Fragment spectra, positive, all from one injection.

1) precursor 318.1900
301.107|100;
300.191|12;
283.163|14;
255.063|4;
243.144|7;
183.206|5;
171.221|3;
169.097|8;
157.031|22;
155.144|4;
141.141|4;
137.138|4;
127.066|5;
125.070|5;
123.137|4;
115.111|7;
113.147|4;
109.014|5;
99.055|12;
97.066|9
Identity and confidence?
The ion is C15H28NO6+. A better scan would help confirm this. Much of the strong signal is not assigned to this ion. It comes off at 185 s.

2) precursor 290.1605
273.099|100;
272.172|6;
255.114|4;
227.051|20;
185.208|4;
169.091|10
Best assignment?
The ion is C13H24NO6+. A better scan would help confirm this. Much of the strong signal is not assigned to this ion. It comes off at 198 s.

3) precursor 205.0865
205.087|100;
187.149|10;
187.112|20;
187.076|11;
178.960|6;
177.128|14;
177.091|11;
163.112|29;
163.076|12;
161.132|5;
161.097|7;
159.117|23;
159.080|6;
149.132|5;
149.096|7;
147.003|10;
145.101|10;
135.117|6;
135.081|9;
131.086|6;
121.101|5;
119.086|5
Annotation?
The ion is C12H13O3+. A better scan would help confirm this. It comes off at 196 s.

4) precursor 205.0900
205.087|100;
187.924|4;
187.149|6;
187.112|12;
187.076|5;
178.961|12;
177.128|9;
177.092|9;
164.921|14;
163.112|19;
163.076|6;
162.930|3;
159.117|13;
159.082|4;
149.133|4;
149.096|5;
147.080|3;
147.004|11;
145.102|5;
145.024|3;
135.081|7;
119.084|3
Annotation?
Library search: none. No confident formula. It comes off at 182 s.

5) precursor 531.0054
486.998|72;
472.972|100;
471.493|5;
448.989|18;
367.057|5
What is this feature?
Likely inorganic or metal-containing ion. A better scan would help confirm this. It comes off at 167 s.

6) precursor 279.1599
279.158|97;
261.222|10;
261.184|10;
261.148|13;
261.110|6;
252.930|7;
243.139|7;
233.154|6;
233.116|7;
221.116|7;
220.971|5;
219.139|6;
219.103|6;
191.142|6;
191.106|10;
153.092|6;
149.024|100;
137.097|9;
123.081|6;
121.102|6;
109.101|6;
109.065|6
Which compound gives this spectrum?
C16H23O4+; most likely C16H22O4 as [M+H]+. No structure assigned. It comes off at 181 s.
Ranked candidates for C16H22O4 [M+H]+: Dibutyl phthalate, CCCCOC(=O)c1ccccc1C(=O)OCCCC (0.29); Diisobutyl phthalate, CC(C)COC(=O)c1ccccc1C(=O)OCC(C)C (0.04); Octyl hydrogen phthalate, CCCCCCCCOC(=O)c1ccccc1C(=O)O (0.04); not listed (0.63)
Peak formulas, by exact mass: 109.065 C7H9O+; 109.101 C8H13+; 121.102 C9H13+; 123.081 C8H11O+; 137.097 C9H13O+; 149.024 C8H5O3+; 153.092 C9H13O2+; 191.106 C12H15O2+ (C4H8O2 lost); 191.142 C13H19O+ (C3H4O3 lost); 219.103 C13H15O3+ (C3H8O lost); 219.139 C14H19O2+ (C2H4O2 lost); 221.116 C13H17O3+ (C3H6O lost); 233.116 C14H17O3+ (C2H6O lost); 233.154 C15H21O2+ (CH2O2 lost); 243.139 C16H19O2+ (2 H2O lost); 261.148 C16H21O3+ (H2O lost); 279.158 C16H23O4+ precursor

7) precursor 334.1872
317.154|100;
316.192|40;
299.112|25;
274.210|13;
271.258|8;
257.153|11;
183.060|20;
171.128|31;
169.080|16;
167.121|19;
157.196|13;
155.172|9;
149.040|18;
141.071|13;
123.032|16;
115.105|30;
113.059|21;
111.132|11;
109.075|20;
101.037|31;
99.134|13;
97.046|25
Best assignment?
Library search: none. No confident formula. Low-mass fragments fit 157.196 C11H25+, 141.071 C11H9+. It comes off at 178 s.

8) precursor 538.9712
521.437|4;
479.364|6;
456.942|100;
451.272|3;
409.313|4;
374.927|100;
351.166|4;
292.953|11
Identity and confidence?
Likely inorganic or metal-containing ion. A better scan would help confirm this. It comes off at 168 s.

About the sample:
MS platform: LTQ Velos ETD
Method: lipidomics LC-MS/MS positive mode
Run type: blank
Project: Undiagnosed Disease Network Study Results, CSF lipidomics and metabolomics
